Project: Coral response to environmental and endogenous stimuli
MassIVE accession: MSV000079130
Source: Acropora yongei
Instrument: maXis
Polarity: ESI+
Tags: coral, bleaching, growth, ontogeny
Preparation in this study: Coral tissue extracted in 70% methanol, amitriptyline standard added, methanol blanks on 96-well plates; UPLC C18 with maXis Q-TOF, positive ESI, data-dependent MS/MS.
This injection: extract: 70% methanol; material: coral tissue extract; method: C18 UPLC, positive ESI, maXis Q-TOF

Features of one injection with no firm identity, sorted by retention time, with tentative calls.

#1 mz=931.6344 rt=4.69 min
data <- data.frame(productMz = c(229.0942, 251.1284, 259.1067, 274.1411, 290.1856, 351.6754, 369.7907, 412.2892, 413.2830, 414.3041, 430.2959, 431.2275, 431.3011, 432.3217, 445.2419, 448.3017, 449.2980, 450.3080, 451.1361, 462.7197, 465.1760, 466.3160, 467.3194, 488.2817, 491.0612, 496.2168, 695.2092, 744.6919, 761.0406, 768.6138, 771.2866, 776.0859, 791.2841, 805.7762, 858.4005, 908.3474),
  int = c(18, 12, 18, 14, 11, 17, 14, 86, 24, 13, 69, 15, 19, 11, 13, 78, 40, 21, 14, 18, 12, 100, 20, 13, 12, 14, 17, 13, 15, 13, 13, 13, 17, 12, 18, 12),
  ion = c(NA, "C14H19O4+", "C14H15N2O3+", NA, NA, NA, NA, NA, NA, NA, "C26H40NO4+", NA, NA, NA, NA, NA, NA, NA, NA, NA, NA, "C26H44NO6+", NA, NA, NA, NA, NA, NA, NA, "C48H82NO6+ loss of C4H5NO6", NA, NA, NA, NA, NA, NA))
Identity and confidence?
Ion formula C52H87N2O12+; adduct and structure open. A better scan would help confirm this. Confidence 0.98.
Candidates for C26H43NO6 [2M+H]+, with the chance of each: 30% glycocholic acid, CC(CCC(=O)NCC(=O)O)C1CCC2C3C(O)CC4CC(O)CCC4(C)C3CC(O)C12C; 11% CC(CCC(=O)NCC(=O)O)C1CCC2C3(O)CCC4CC(O)CCC4(C)C3CC(O)C12C; 7% glycohyocholic acid, CC(CCC(=O)NCC(=O)O)C1CCC2C3C(O)C(O)C4CC(O)CCC4(C)C3CCC12C; 52% something else

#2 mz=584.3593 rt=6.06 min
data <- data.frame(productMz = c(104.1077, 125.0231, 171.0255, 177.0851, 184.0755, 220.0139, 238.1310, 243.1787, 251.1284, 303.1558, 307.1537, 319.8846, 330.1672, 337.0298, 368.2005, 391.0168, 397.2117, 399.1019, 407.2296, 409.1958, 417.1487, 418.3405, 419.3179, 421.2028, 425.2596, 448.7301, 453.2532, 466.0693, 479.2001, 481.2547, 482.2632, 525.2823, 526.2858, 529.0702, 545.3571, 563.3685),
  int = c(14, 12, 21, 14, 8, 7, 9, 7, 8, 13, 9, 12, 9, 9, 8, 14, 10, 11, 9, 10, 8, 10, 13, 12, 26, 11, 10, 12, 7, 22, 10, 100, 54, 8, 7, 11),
  ion = c("C5H14NO+", "C6H5O3+", "C5H8NaO5+", NA, "C12H10NO+", NA, "C9H20NO6+", NA, "C14H19O4+", NA, NA, NA, NA, NA, "C17H31NNaO6+", NA, NA, NA, NA, "C23H30NaO5+ loss of C9H21NO2", NA, NA, NA, NA, NA, NA, NA, NA, NA, "C27H38NaO6+ loss of C5H13NO", NA, "C29H42NaO7+ loss of C3H9N", NA, NA, NA, NA))
Identity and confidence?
[M+Na]+ of C32H51NO7; a weak lead is LDGCC 22:6, CCC=CCC=CCC=CCC=CCC=CCC=CCCC(=O)OCC(O)COC(OCC[N+](C)(C)C)C(=O)[O-] or something close to it. This ion alone may not settle the call. Confidence 0.53.

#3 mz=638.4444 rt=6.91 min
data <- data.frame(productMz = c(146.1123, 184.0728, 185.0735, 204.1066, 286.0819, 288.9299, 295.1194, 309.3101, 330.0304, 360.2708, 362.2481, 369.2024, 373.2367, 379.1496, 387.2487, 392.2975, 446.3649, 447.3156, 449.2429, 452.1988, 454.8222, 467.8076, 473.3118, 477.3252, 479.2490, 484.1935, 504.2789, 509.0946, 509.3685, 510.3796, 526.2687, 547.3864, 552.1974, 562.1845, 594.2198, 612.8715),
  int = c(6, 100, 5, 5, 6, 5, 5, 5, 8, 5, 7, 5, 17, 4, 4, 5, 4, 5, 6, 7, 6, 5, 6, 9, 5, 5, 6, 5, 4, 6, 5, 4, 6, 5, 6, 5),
  ion = c(NA, "C5H15NO4P+", NA, NA, "C12H17NO5P+", NA, "C15H19O6+", NA, NA, "C19H38NO5+", "C18H37NO4P+", "C16H34O7P+", "C16H38O7P+", NA, "C17H40O7P+", "C20H42NO6+", NA, NA, NA, NA, NA, NA, NA, NA, NA, NA, NA, NA, NA, "C29H52NO6+ loss of C3H13O3P", NA, NA, NA, NA, NA, NA))
What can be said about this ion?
Tentatively the lipid PS O-26:0 (C32H64NO9P, [M+H]+). A better scan would help confirm this. Confidence 0.54.

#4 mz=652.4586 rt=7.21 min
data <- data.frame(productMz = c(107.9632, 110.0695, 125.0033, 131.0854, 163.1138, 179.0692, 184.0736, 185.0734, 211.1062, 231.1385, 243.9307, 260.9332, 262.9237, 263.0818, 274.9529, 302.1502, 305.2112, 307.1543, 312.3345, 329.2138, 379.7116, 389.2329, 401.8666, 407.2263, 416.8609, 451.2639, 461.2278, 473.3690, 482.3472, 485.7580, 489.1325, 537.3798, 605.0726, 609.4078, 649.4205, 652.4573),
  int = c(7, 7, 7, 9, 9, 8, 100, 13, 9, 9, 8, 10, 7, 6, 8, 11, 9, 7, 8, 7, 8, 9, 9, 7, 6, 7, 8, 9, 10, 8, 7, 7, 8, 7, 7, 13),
  ion = c(NA, NA, NA, "C10H11+", NA, "C10H11O3+", NA, NA, NA, "C15H19O2+", NA, NA, NA, "C14H16O3P+", NA, NA, "C19H29O3+", "C17H23O5+", NA, NA, NA, NA, NA, NA, NA, NA, NA, NA, NA, NA, NA, NA, NA, "C31H62O9P+ loss of C2H5N", NA, "C33H67NO9P+ (precursor)"))
What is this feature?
Tentatively the lipid PC 25:0;O (C33H66NO9P, [M+H]+). Confidence 0.58.

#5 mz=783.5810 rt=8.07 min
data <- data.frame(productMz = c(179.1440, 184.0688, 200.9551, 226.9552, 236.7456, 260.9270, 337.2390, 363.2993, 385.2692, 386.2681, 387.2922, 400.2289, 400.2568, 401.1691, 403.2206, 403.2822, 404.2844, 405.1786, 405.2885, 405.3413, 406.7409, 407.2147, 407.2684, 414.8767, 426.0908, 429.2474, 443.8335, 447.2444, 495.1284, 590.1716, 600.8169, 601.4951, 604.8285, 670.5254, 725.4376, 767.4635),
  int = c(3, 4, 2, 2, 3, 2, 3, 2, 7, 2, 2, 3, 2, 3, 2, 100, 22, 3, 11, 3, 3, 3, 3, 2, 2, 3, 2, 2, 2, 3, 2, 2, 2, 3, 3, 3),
  ion = c(NA, NA, NA, NA, NA, NA, NA, NA, NA, NA, NA, NA, NA, NA, NA, NA, NA, NA, "C21H41O7+", NA, NA, NA, NA, NA, NA, NA, NA, NA, NA, NA, NA, NA, NA, NA, NA, NA))
Best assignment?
Best ion formula, uncertain: C46H80NaO8+. Confidence 0.68.

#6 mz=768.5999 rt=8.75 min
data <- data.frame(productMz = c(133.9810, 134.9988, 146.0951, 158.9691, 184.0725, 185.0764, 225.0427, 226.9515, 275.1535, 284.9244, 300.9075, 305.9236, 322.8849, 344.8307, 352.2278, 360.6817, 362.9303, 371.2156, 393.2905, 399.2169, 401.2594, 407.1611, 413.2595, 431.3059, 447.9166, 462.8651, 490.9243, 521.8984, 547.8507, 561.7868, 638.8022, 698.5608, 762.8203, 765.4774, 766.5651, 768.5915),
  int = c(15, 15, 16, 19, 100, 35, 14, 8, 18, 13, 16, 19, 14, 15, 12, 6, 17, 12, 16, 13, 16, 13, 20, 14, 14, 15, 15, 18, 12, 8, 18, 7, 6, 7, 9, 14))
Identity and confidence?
Best ion formula, uncertain: C44H83NO7P+. A better scan would help confirm this.

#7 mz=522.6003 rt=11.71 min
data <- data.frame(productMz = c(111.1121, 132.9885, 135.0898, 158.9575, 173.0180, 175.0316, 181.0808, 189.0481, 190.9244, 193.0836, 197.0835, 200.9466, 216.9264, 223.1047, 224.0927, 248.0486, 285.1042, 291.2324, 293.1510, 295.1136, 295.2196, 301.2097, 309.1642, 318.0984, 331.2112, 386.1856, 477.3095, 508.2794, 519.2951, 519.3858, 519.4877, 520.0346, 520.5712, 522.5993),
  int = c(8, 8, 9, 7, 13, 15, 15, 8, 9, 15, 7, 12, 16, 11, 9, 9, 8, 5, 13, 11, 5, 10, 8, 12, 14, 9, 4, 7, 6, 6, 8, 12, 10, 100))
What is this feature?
Best ion formula, uncertain: C36H76N+. A better scan would help confirm this. Some main peaks are unassigned, so the spectrum may be mixed.
